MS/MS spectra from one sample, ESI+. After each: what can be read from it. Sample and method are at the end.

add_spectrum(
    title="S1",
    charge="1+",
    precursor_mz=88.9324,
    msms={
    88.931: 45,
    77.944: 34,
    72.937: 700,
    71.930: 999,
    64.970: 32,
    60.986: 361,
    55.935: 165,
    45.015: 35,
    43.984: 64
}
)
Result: Reads as inorganic or metal-containing ion.

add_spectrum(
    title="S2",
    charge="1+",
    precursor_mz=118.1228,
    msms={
    118.123: (150, "C6H16NO+ precursor"),
    100.112: (300, "C6H14N+ (H2O lost)"),
    74.097: (128, "C4H12N+ (C2H4O lost)"),
    72.937: 121,
    72.081: (492, "C4H10N+ (C2H6O lost)"),
    71.930: 56,
    59.073: 793,
    58.066: (804, "C3H8N+ (C3H8O lost)"),
    46.987: 43,
    46.065: (88, "C2H8N+ (C4H8O lost)"),
    45.034: (252, "C2H5O+ (C4H11N lost)"),
    44.050: (999, "C2H6N+ (C4H10O lost)"),
    42.034: 30
}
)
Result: [M+H]+ of C6H15NO, probably N,N-Diethylethanolamine, CCN(CC)CCO. Class: Organonitrogen compounds.
Ranked candidates for C6H15NO [M+H]+: N,N-Diethylethanolamine, CCN(CC)CCO: 0.80 | none of these: 0.20

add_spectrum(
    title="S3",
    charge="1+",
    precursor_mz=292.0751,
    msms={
    292.075: (355, "C13H14N3O3S+ precursor"),
    226.097: (790, "C13H12N3O+ (H2O2S lost)"),
    198.022: (778, "C8H8NO3S+ from *S(=O)(=O)c1ccc(NC(C)=O)cc1"),
    184.086: (49, "C11H10N3+"),
    157.006: 81,
    156.011: (84, "C6H6NO2S+"),
    150.053: 62,
    136.075: 36,
    134.060: (999, "C8H8NO+ from *c1ccc(NC(C)=O)cc1"),
    108.044: (434, "C6H6NO+"),
    95.060: (184, "C5H7N2+ from *Nc1ccccn1"),
    94.052: (248, "C5H6N2+•"),
    93.033: (60, "C6H5O+"),
    65.039: (105, "C5H5+")
}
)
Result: [M+H]+ of C13H13N3O3S, probably CC(=O)Nc1ccc(S(=O)(=O)Nc2ccccn2)cc1. Class: Benzene and substituted derivatives.
Ranked candidates for C13H13N3O3S [M+H]+: CC(=O)Nc1ccc(S(=O)(=O)Nc2ccccn2)cc1: 0.80 | none of these: 0.20

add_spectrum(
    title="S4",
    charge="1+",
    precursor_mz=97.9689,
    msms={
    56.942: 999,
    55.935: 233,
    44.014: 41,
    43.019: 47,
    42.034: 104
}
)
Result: Reads as inorganic or metal-containing ion.

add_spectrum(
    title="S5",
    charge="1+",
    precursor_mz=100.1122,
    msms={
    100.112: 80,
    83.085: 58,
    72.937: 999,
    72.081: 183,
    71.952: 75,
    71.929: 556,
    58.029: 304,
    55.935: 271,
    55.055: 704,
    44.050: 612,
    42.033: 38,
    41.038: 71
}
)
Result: Ion C6H14N+, likely [M+H]+ of C6H13N; structure open. Some main peaks are unassigned, so the spectrum may be mixed.

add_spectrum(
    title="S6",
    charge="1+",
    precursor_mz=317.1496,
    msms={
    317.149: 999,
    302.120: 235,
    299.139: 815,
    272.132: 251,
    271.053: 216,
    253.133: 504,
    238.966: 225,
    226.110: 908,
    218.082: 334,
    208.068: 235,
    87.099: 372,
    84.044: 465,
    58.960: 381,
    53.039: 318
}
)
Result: Mass differences fit H2O to 299.139, CH2O2 + H2O to 253.133. Ranked ion formulas (unconfirmed): C17H21N2O4+ 0.95. Top candidate: [M+H]+ of C17H20N2O4. Under C17H21N2O4+: fragments: 299.139 C17H19N2O3+, 253.133 C16H17N2O+, 218.082 C12H12NO3+, 84.044 C4H6NO+, 53.039 C4H5+.

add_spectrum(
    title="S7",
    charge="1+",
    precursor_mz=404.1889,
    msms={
    404.189: (483, "C14H26N7O7+ precursor"),
    387.162: (113, "C14H23N6O7+ (NH3 lost)"),
    359.166: (59, "C13H23N6O6+ (CH3NO lost)"),
    290.164: 58,
    289.161: (999, "C10H21N6O4+"),
    272.134: (160, "C10H18N5O4+"),
    255.110: 38,
    254.124: 45,
    230.075: 48,
    195.076: (41, "C9H11N2O3+"),
    175.119: (210, "C6H15N4O2+"),
    158.092: (63, "C6H12N3O2+"),
    112.087: 38,
    70.065: 36
}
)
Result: Tentatively Asp-Asn-Arg, NC(=O)CC(NC(=O)C(N)CC(=O)O)C(=O)NC(CCCN=C(N)N)C(=O)O or a related isomer (C14H25N7O7, [M+H]+).
Ranked candidates for C14H25N7O7 [M+H]+: Asp-Asn-Arg, NC(=O)CC(NC(=O)C(N)CC(=O)O)C(=O)NC(CCCN=C(N)N)C(=O)O: 0.52 | none of these: 0.48

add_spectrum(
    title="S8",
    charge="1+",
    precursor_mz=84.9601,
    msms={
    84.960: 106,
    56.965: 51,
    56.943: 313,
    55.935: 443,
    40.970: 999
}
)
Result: Reads as inorganic or metal-containing ion.

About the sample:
Source: Homo sapiens
Acquired on: 6545 Q-TOF LC/MS
Sample: dose: 50 uL injection
Title: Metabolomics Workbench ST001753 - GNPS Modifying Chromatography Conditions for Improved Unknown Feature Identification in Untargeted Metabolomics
